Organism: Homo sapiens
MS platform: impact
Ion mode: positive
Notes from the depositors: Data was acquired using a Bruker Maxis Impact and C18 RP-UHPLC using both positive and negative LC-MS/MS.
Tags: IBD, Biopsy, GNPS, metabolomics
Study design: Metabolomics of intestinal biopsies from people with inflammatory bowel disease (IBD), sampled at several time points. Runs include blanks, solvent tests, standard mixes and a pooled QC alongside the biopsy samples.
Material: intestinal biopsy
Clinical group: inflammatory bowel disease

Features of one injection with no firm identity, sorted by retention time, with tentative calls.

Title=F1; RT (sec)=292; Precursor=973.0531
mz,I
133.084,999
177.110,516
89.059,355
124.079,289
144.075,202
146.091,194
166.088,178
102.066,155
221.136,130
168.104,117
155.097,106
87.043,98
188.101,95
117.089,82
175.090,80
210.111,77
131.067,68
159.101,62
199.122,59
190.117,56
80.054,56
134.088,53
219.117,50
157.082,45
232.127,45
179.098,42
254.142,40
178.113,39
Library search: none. No confident formula. Low-mass fragments fit 144.075 C5H10N3O2+, 89.059 C4H9O2+, 87.043 C4H7O2+. Commonly read as 89.059 (polyethylene glycol unit), though other structures fit.

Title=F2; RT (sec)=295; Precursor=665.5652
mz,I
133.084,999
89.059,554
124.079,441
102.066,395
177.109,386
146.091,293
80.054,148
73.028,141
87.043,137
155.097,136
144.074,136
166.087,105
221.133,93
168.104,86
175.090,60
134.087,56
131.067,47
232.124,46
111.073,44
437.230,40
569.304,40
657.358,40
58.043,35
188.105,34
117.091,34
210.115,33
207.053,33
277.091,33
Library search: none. No confident formula. Low-mass fragments fit 89.059 C4H9O2+, 87.043 C4H7O2+, 73.028 C3H5O2+. Commonly read as 89.059 (polyethylene glycol unit), though other structures fit.

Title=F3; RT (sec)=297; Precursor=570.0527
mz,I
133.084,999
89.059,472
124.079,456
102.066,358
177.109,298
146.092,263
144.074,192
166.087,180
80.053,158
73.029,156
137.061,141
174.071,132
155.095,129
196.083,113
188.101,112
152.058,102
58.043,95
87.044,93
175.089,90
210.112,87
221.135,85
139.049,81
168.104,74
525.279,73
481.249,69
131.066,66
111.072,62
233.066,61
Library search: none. No confident formula. Low-mass fragments fit 89.059 C4H9O2+, 87.044 C4H7O2+, 73.029 C3H5O2+. Commonly read as 89.059 (polyethylene glycol unit), though other structures fit.

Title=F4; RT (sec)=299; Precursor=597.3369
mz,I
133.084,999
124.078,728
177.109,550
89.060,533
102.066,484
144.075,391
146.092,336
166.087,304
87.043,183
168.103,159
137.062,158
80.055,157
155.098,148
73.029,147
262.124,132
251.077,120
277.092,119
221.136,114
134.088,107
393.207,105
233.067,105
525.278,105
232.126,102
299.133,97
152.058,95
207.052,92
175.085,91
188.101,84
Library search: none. No confident formula. Low-mass fragments fit 89.060 C4H9O2+, 87.043 C4H7O2+, 73.029 C3H5O2+. Commonly read as 89.060 (polyethylene glycol unit), though other structures fit.

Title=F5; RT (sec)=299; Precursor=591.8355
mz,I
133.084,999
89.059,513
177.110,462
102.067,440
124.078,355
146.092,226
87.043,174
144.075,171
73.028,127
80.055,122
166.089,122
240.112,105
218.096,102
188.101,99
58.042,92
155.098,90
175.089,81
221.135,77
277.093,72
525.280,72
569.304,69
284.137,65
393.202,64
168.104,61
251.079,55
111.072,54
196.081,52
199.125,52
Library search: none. No confident formula. Low-mass fragments fit 89.059 C4H9O2+, 87.043 C4H7O2+, 73.028 C3H5O2+. Commonly read as 89.059 (polyethylene glycol unit), though other structures fit.

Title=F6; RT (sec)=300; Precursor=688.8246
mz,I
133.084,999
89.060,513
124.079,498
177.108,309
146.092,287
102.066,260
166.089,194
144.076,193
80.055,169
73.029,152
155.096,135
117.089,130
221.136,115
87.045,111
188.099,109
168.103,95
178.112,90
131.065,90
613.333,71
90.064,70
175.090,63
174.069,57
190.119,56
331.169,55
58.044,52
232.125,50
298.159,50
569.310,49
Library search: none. No confident formula. Low-mass fragments fit 89.060 C4H9O2+, 87.045 C4H7O2+, 73.029 C3H5O2+. Commonly read as 89.060 (polyethylene glycol unit), though other structures fit.

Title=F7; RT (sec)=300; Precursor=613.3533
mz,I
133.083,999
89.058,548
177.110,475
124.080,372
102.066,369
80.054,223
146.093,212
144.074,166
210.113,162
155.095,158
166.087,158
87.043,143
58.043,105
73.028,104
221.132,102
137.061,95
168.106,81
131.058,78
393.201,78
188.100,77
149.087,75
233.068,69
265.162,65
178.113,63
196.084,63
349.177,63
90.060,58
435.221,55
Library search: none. No confident formula. Low-mass fragments fit 89.058 C4H9O2+, 87.043 C4H7O2+, 73.028 C3H5O2+. Commonly read as 89.058 (polyethylene glycol unit), though other structures fit.

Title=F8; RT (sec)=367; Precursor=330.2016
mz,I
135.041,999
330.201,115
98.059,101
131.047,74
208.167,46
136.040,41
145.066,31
Tentative composition C20H28NO3+. This scan alone may not settle the call. Much of the strong signal is not assigned to this ion.

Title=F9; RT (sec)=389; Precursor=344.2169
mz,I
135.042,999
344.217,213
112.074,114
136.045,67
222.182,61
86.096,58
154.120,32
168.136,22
[M+H]+ of C21H29NO3, probably Piperolein B, O=C(CCCCCCC=Cc1ccc2c(c1)OCO2)N1CCCCC1. Likely class: Benzodioxoles.
Fragment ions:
- m/z 86.096 C5H12N+ (*N1CCCCC1)
- m/z 112.074 C6H10NO+ (*C(=O)N1CCCCC1)
- m/z 135.042 C8H7O2+
Chance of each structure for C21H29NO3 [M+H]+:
- Piperolein B, O=C(CCCCCCC=Cc1ccc2c(c1)OCO2)N1CCCCC1 (0.82)
- none of these (0.18)

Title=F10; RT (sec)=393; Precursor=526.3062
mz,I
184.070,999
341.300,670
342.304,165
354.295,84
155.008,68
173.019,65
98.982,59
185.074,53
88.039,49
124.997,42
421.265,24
Tentative composition C24H49NO9P+. This scan alone may not settle the call.

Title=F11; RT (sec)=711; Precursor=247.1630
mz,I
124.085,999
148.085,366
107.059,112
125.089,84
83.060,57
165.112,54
Tentative composition C12H19N6+.
Fragment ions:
- m/z 83.060 C4H7N2+
- m/z 107.059 C6H7N2+
- m/z 148.085 C8H10N3+ loss of C4H9N3
- m/z 165.112 C8H13N4+ loss of C4H6N2
